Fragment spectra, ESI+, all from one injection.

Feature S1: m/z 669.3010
70.0654 : 7 C4H8N+
145.0285 : 25 C9H5O2+
177.0547 : 100 C10H9O3+
178.0578 : 12
201.0547 : 15 C12H9O3+
205.0859 : 18 C12H13O3+
209.0809 : 30 C11H13O4+
262.1433 : 10 C15H20NO3+
265.1541 : 9 C14H21N2O3+
341.1475 : 16 C16H23NO7+•
Annotation: Tentative composition C35H45N2O11+. tR 3.2 min.

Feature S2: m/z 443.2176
72.0810 : 14 C4H10N+
91.8917 : 15
103.0391 : 9 C4H7O3+
126.0221 : 11
145.0286 : 28 C9H5O2+
177.0546 : 100 C10H9O3+
180.1019 : 33 C10H14NO2+
250.1437 : 20 C14H20NO3+
267.1696 : 33 C14H23N2O3+
303.1694 : 9
Annotation: Tentative composition C24H31N2O6+. tR 3.3 min.

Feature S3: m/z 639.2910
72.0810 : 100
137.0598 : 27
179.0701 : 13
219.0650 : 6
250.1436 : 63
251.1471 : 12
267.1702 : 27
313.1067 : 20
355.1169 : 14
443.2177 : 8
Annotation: Small ions: 137.0598 C8H9O2+, 72.0810 C4H10N+. Tentative formulas, best first: C34H43N2O10+ (83% of fragment height). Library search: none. tR 3.4 min.

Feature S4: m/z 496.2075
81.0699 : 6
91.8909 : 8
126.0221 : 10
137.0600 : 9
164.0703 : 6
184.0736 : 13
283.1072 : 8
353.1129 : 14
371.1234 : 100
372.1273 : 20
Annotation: Small ions: 137.0600 C8H9O2+, 81.0699 C6H9+. No formula scored well. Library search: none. tR 3.5 min.

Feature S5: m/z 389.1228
57.0703 : 11 C4H9+
71.0858 : 14 C5H11+
89.0596 : 11 C4H9O2+
149.0235 : 100 C8H5O3+
149.0599 : 14 C9H9O2+
161.0597 : 21 C10H9O2+
264.0869 : 9
299.1645 : 9
311.0917 : 10 C18H15O5+ (loss of C2H6O3)
371.1129 : 16 C20H19O7+ (loss of H2O)
Annotation: Tentative composition C20H21O8+. tR 3.5 min.

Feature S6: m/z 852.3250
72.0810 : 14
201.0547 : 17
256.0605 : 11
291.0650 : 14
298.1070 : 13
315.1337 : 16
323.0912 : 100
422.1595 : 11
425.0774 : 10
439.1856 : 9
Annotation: Small ions: 72.0810 C4H10N+. No formula scored well. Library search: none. tR 3.5 min.

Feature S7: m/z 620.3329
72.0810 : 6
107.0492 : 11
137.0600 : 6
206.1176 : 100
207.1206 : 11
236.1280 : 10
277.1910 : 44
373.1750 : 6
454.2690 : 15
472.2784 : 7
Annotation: Small ions: 137.0600 C8H9O2+, 107.0492 C7H7O+, 72.0810 C4H10N+. No formula scored well. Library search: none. tR 3.5 min.

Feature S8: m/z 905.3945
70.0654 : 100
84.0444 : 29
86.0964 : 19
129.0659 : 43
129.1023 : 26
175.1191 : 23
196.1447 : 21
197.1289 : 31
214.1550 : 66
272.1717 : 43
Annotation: Small ions: 129.1023 C6H13N2O+, 129.0659 C5H9N2O2+, 86.0964 C5H12N+, 84.0444 C4H6NO+, 70.0654 C4H8N+. Often a marker: 86.0964 (leucine or isoleucine immonium), 84.0444 (glutamate or glutamine fragment), 70.0654 (proline immonium); isomers are possible. No formula scored well. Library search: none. tR 3.5 min.

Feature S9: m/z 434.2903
81.0699 : 7 C6H9+
90.9766 : 6
91.8922 : 5
126.0221 : 7
130.0653 : 16 C9H8N+
164.0705 : 10 C9H10NO2+
182.0814 : 9 C9H12NO3+
220.9346 : 4
415.3398 : 11
434.2898 : 100 C25H40NO5+ (precursor)
Annotation: Tentative composition C25H40NO5+. tR 3.7 min.
Structure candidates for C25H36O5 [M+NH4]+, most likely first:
- 22% manoalide, CC(=CCCC1=CCC(C2=CC(=O)OC2O)OC1O)CCC1=C(C)CCCC1(C)C
- 78% not listed

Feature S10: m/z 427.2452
72.0810 : 38
81.0699 : 18 C6H9+
103.0390 : 23 C4H7O3+
107.0491 : 50 C7H7O+
133.1012 : 18 C10H13+
137.0599 : 100 C8H9O2+
247.1197 : 18
264.1468 : 18
351.0856 : 18
427.2440 : 66 C24H36NaO5+ (precursor)
Annotation: [M+Na]+ of C24H36O5; a weak lead is 3a-7,12-diketo-cholanic-acid, CC(CCC(=O)O)C1CCC2C3C(=O)CC4CC(O)CCC4(C)C3CC(=O)C12C or something close to it. Likely class: Steroids and steroid derivatives. Another ion of the same compound would help confirm this. tR 3.7 min.

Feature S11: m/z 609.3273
124.0759 : 13 C7H10NO+
164.0707 : 5 C9H10NO2+
180.1021 : 100 C10H14NO2+
181.1057 : 11
279.1470 : 7
303.1701 : 45 C17H23N2O3+
304.1740 : 7
311.1366 : 5
370.1893 : 9
428.1962 : 7
Annotation: Ion C33H45N4O7+, likely [M+H]+ of C33H44N4O7; structure open. Likely class: Tetrapyrroles and derivatives. tR 3.8 min.
Structure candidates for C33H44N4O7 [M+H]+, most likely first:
- 30% CCC1=C(C)C(Cc2[nH]c(Cc3[nH]c(CC4NC(=O)C(C)=C4CCO)c(C)c3CCC(=O)O)c(CCC(=O)O)c2C)NC1=O
- 4% CC=C1C(=O)NC(Cc2[nH]c(Cc3[nH]c(=CC4NC(=O)C(C)C4CC)c(=CO)c3CCC(=O)O)c(CCC(=O)O)c2C)C1C
- 4% CCC1C(=O)NC(Cc2[nH]c(Cc3[nH]c(C=C4NC(=O)C(C)C4CC)c(C)c3CCC(=O)O)c(CCC(=O)O)c2C)C1=CO
- 62% not listed

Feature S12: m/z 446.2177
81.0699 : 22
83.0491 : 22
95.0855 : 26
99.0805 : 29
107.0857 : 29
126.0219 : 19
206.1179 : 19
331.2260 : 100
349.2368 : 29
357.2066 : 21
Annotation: Small ions: 107.0857 C8H11+, 99.0805 C6H11O+, 95.0855 C7H11+, 83.0491 C5H7O+, 81.0699 C6H9+. No formula scored well. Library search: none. tR 3.8 min.

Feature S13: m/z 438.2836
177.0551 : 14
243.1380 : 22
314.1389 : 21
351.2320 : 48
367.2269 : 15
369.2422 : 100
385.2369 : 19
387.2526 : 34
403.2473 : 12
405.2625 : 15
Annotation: Precursor loses H2O + NH3 to 403.2473. Tentative formulas, best first: C24H40NO6+ (73% of fragment height). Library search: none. tR 3.8 min.

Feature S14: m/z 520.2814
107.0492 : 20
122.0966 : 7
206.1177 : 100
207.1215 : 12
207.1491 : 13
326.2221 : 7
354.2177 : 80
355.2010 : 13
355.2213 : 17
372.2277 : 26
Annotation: Small ions: 122.0966 C8H12N+, 107.0492 C7H7O+. No formula scored well. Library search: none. tR 3.8 min.

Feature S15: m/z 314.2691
93.0699 : 14 C7H9+
95.0854 : 16 C7H11+
105.0698 : 10 C8H9+
107.0855 : 10 C8H11+
109.1014 : 14 C8H13+
114.1278 : 100 C7H16N+
128.1434 : 30 C8H18N+
243.1742 : 10
279.1946 : 14
297.1229 : 18
Annotation: Tentative composition C18H36NO3+. tR 3.9 min.

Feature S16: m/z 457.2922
69.0701 : 6 C5H9+
93.0698 : 5 C7H9+
95.0854 : 7 C7H11+
105.0700 : 6 C8H9+
107.0855 : 4 C8H11+
109.1012 : 4 C8H13+
111.0443 : 4 C6H7O2+
149.0962 : 6 C10H13O+
151.0751 : 6 C9H11O2+
457.2918 : 100 C26H42NaO5+ (precursor)
Annotation: Ion C26H42NaO5+, likely [M+Na]+ of C26H42O5; structure open. tR 4.0 min.
Structure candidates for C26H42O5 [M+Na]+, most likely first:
- 22% CC(=O)OC1CCC2(C)C(CCC3C2CC(O)C2(C)C(C(C)CCC(=O)O)CCC32)C1
- 78% not listed

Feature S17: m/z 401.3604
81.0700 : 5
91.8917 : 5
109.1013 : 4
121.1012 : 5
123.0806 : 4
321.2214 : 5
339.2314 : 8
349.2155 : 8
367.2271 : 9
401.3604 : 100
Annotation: Small ions: 123.0806 C8H11O+, 121.1012 C9H13+, 109.1013 C8H13+, 81.0700 C6H9+. No formula scored well. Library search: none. tR 4.0 min.

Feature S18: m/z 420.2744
81.0699 : 14 C6H9+
321.2210 : 16 C23H29O+ (loss of CH9NO4)
339.2311 : 43 C23H31O2+ (loss of CH7NO3)
349.2165 : 31 C24H29O2+ (loss of H9NO3)
351.2316 : 27
367.2266 : 87 C24H31O3+ (loss of 2 H2O + NH3)
369.2417 : 17
385.2370 : 100 C24H33O4+ (loss of H2O + NH3)
386.2401 : 21
403.2468 : 22
Annotation: Likely Dehydrocholic acid, CC(CCC(=O)O)C1CCC2C3C(=O)CC4CC(=O)CCC4(C)C3CC(=O)C12C or a close isomer (C24H34O5, [M+NH4]+). Likely class: Steroids and steroid derivatives. tR 4.0 min.
Structure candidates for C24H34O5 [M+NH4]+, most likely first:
- 34% Dehydrocholic acid, CC(CCC(=O)O)C1CCC2C3C(=O)CC4CC(=O)CCC4(C)C3CC(=O)C12C
- 17% CC(CCC(=O)O)C1CCC2C3CC(=O)C4CC(=O)CCC4(C)C3CC(=O)C12C
- 8% 3,12,15-Trioxo-5beta-cholan-24-oic Acid, CC(CCC(=O)O)C1CC(=O)C2C3CCC4CC(=O)CCC4(C)C3CC(=O)C12C
- 4% CC12C(=O)CC3C(C(=O)CC4(C)CC(=O)CCC34C)C1CCC2CCCC(=O)O
- 37% not listed

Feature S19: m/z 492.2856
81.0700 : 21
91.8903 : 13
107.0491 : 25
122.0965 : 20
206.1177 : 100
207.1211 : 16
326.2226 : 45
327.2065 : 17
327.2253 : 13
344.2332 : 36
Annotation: Tentative formulas, best first: C29H38N3O4+ (84% of fragment height). If right, neutral C29H37N3O4, [M+H]+. Under C29H38N3O4+: fragments: 344.2332 C20H30N3O2+, 327.2065 C20H27N2O2+, 326.2226 C20H28N3O+, 206.1177 C12H16NO2+, 122.0965 C8H12N+, 107.0491 C7H7O+, 81.0700 C6H9+. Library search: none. tR 4.0 min.

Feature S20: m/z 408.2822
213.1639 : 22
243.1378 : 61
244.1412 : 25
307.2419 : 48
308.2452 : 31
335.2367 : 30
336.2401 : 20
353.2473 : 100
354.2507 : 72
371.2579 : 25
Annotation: Tentative composition C24H39O5+. Likely class: Steroids and steroid derivatives. The selected precursor is its M+1 isotope peak. tR 4.1 min.

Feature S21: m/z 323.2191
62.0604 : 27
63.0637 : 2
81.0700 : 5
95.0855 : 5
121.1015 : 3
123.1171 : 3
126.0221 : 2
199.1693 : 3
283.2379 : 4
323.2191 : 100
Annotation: Small ions: 123.1171 C9H15+, 121.1015 C9H13+, 95.0855 C7H11+, 81.0700 C6H9+, 62.0604 C2H8NO+. No formula scored well. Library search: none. tR 4.8 min.

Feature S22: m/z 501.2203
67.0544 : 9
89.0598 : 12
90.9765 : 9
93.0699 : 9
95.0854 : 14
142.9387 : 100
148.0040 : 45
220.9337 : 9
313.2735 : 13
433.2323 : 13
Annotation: Small ions: 95.0854 C7H11+, 93.0699 C7H9+, 89.0598 C4H9O2+, 67.0544 C5H7+. No formula scored well. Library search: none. tR 4.8 min.

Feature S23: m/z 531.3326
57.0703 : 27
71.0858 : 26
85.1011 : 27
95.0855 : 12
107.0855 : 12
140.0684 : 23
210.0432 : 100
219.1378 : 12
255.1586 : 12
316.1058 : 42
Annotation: Small ions: 107.0855 C8H11+, 95.0855 C7H11+, 85.1011 C6H13+, 71.0858 C5H11+, 57.0703 C4H9+. No formula scored well. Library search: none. tR 5.0 min.

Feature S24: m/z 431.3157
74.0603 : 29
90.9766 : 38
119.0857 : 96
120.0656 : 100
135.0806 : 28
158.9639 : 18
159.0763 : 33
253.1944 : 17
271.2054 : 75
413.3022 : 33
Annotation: Tentative composition C27H43O4+. tR 5.1 min.

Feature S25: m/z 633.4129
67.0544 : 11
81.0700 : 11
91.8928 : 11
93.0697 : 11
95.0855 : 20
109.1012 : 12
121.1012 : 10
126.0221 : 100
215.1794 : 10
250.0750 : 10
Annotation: Small ions: 121.1012 C9H13+, 109.1012 C8H13+, 95.0855 C7H11+, 93.0697 C7H9+, 81.0700 C6H9+, 67.0544 C5H7+. No formula scored well. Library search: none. tR 5.2 min.

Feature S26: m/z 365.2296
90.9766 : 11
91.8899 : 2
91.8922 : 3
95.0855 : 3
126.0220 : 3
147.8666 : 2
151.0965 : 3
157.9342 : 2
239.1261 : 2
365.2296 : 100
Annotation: Composition C19H34NaO5+; not identified further. Another ion of the same compound would help confirm this. tR 5.2 min.

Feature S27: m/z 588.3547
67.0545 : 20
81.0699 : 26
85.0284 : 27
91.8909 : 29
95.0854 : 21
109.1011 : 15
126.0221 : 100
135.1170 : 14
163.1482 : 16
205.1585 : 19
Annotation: Small ions: 163.1482 C12H19+, 135.1170 C10H15+, 109.1011 C8H13+, 95.0854 C7H11+, 85.0284 C4H5O2+, 81.0699 C6H9+, 67.0545 C5H7+. No formula scored well. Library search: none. tR 5.2 min.

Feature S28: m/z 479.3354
81.0699 : 17 C6H9+
93.0698 : 15 C7H9+
95.0854 : 25 C7H11+
109.1012 : 14 C8H13+
135.1170 : 10 C10H15+
151.0756 : 10 C9H11O2+
165.0910 : 100 C10H13O2+
166.0941 : 12
221.1537 : 9 C14H21O2+
339.2893 : 9 C21H39O3+
Annotation: Ion C28H47O6+, likely [M+H]+ of C28H46O6; structure open. tR 5.3 min.

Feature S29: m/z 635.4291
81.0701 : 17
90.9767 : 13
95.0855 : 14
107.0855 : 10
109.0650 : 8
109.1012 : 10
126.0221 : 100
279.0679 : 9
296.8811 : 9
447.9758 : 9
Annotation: Small ions: 109.1012 C8H13+, 109.0650 C7H9O+, 107.0855 C8H11+, 95.0855 C7H11+, 81.0701 C6H9+. No formula scored well. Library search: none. tR 5.4 min.

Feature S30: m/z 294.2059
71.0858 : 22 C5H11+
81.0700 : 27 C6H9+
90.9766 : 100
93.0698 : 21 C7H9+
95.0855 : 25 C7H11+
121.1014 : 20 C9H13+
135.1170 : 22 C10H15+
158.9641 : 41
179.1431 : 44 C12H19O+
221.1172 : 21 C13H17O3+ (loss of C4H11N)
Annotation: Ion C17H28NO3+, likely [M+NH4]+ of C17H24O3; structure open. tR 5.5 min.

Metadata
Sample origin: Homo sapiens
Instrument: Q Exactive
Preparation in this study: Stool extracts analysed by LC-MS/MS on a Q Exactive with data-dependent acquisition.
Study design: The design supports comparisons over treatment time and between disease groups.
Time: week 6
Material: feces
Clinical group: ulcerative colitis
Dataset: Untargeted Metabolomics Samples UCSD
Keywords: untargeted metabolomics, LCMS
